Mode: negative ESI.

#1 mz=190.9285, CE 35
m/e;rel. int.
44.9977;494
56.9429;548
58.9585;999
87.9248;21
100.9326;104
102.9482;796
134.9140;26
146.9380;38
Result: Likely inorganic or metal-containing ion. (p = 0.80). Elutes at 836 s.

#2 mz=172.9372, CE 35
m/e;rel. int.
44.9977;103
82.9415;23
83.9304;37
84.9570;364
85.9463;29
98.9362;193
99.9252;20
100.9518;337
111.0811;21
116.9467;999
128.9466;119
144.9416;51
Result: Likely inorganic or metal-containing ion. (p = 0.80). Elutes at 836 s.

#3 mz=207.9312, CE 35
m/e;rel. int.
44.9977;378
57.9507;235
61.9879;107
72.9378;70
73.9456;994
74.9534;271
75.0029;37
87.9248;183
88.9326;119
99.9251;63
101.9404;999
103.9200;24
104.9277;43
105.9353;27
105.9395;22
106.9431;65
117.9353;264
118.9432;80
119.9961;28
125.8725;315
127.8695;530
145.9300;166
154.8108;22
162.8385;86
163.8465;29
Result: Likely inorganic or metal-containing ion. (p = 0.80). Elutes at 836 s.

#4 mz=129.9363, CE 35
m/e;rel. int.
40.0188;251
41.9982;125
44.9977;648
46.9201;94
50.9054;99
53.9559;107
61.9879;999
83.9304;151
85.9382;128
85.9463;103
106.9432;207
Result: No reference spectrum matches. Formula: undetermined. Losses from the precursor: CO2 to 85.9463, CH2O2 to 83.9304. Elutes at 836 s.

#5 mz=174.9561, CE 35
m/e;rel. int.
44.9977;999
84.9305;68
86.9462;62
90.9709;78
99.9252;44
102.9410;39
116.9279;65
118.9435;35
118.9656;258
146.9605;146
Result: Likely inorganic or metal-containing ion. (p = 0.80). Elutes at 836 s.

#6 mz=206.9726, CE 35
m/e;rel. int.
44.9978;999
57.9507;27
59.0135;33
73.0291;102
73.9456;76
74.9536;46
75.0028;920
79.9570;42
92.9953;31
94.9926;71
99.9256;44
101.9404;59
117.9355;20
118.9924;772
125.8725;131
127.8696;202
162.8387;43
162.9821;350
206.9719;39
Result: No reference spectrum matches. Formula: undetermined. Losses from the precursor: CO2 to 162.9821. Elutes at 836 s.

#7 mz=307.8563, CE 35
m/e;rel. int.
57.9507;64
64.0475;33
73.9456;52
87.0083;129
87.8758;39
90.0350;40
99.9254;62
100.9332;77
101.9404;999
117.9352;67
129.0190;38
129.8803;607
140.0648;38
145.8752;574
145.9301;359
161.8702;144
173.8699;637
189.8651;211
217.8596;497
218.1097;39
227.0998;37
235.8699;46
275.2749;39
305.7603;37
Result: Likely inorganic or metal-containing ion. (p = 0.80). Elutes at 837 s.

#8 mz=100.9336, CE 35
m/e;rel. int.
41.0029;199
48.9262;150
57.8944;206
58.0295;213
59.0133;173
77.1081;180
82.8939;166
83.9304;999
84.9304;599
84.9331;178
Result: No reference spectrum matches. Formula: undetermined. Elutes at 837 s.

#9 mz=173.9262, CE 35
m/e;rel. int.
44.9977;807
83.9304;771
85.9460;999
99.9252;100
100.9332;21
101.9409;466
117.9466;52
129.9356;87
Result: Likely inorganic or metal-containing ion. (p = 0.80). Elutes at 837 s.

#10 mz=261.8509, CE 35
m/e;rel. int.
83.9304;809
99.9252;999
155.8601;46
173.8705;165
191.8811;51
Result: Likely inorganic or metal-containing ion. (p = 0.80). Elutes at 837 s.

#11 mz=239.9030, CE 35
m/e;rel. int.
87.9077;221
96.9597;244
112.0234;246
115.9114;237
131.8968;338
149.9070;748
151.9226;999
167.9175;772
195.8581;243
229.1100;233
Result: Likely inorganic or metal-containing ion. (p = 0.80). Elutes at 837 s.

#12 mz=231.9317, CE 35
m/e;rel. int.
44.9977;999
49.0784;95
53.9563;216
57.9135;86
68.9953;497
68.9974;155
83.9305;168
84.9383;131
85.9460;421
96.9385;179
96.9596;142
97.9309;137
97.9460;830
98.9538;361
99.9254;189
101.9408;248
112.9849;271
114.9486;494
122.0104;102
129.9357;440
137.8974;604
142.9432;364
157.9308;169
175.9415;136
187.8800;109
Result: Likely inorganic or metal-containing ion. (p = 0.80). Elutes at 838 s.

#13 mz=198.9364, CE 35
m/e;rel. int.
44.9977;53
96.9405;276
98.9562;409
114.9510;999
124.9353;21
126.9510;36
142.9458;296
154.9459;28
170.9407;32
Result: Likely inorganic or metal-containing ion. (p = 0.80). Elutes at 838 s.

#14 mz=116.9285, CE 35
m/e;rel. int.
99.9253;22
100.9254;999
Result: Likely inorganic or metal-containing ion. (p = 0.80). Elutes at 838 s.

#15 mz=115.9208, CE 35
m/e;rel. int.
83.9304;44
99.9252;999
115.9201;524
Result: Likely inorganic or metal-containing ion. This scan alone may not settle the call. (p = 0.78). Elutes at 838 s.

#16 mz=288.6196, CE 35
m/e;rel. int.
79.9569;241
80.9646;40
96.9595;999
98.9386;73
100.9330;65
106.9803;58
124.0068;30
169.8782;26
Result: Likely multiply charged ion. This ion alone may not settle the call. (p = 0.90). Elutes at 839 s.

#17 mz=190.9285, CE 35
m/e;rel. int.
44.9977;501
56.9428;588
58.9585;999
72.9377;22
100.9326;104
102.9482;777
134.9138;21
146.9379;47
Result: Likely inorganic or metal-containing ion. (p = 0.80). Elutes at 839 s.

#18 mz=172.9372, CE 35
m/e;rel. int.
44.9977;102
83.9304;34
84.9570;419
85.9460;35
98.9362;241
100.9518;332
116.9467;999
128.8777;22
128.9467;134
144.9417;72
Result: Likely inorganic or metal-containing ion. (p = 0.80). Elutes at 839 s.

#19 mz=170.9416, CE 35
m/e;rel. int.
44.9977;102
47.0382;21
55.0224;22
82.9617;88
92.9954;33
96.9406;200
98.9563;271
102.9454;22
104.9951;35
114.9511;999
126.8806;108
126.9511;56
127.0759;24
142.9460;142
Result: Likely inorganic or metal-containing ion. (p = 0.80). Elutes at 839 s.

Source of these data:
Organism or sample type: Homo sapiens
MS platform: Thermo Orbitrap Fusion Lumos Tribrid
Sample: method: reversed-phase negative; clinical group: leukemia, short-term responder to CD19 CAR T therapy; material: bone marrow serum; time: day 28 after CAR T infusion; treatment: CD19 CAR T cell therapy; sample source: Bone marrow serum
Dataset: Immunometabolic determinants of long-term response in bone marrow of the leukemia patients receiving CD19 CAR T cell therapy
